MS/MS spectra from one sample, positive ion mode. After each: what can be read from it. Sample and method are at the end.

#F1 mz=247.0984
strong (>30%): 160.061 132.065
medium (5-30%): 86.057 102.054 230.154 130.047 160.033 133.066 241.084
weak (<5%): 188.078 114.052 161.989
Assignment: No confident formula. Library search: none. Elutes at 30 s.

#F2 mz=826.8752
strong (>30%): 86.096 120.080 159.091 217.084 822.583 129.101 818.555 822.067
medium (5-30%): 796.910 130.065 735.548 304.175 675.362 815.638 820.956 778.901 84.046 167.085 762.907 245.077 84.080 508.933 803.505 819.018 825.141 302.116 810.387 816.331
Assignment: Small ions: 159.091 C10H11N2+, 130.065 C9H8N+, 86.096 C5H12N+. Often a marker: 159.091 (tryptophan immonium), 130.065 (indole methylene), 86.096 (leucine or isoleucine immonium); isomers are possible. No confident formula. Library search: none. Elutes at 215 s.

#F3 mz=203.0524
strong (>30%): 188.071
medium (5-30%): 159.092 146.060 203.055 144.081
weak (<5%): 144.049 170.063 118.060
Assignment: Reads as calcium adduct ion (CaC6H15N2OS+). Elutes at 89 s.

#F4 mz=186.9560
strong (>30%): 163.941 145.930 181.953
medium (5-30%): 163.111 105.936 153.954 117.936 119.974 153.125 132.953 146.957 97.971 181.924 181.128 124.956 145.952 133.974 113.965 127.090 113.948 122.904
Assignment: Reads as inorganic or metal-containing ion. Elutes at 166 s.

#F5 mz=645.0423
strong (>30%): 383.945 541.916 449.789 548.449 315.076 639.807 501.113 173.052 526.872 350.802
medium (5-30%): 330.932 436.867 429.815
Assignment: Reads as inorganic or metal-containing ion. Elutes at 137 s.

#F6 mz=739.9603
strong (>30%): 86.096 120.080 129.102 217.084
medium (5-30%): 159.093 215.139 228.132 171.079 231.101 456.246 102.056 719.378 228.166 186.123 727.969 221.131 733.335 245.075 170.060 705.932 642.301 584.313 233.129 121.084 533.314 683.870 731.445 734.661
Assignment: Small ions: 120.080 C8H10N+, 86.096 C5H12N+. Often a marker: 120.080 (phenylalanine immonium), 86.096 (leucine or isoleucine immonium); isomers are possible. No confident formula. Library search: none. Elutes at 214 s.

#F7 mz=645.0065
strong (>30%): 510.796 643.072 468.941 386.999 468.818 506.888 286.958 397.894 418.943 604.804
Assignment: Reads as inorganic or metal-containing ion. Elutes at 103 s.

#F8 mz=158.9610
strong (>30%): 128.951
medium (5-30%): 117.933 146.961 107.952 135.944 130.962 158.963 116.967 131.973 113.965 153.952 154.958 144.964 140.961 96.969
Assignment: Reads as inorganic or metal-containing ion. Elutes at 171 s.

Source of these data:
Species: Homo sapiens
MS platform: maXis
Preparation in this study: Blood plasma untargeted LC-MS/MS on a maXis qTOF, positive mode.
Method: LC-MS/MS positive mode maXis
Material: blood plasma
Time: 000 min after dosing
Treatment: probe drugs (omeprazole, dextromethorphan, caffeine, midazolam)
Clinical group: before antibiotics
Title: INN - Drug Metabolism Blood
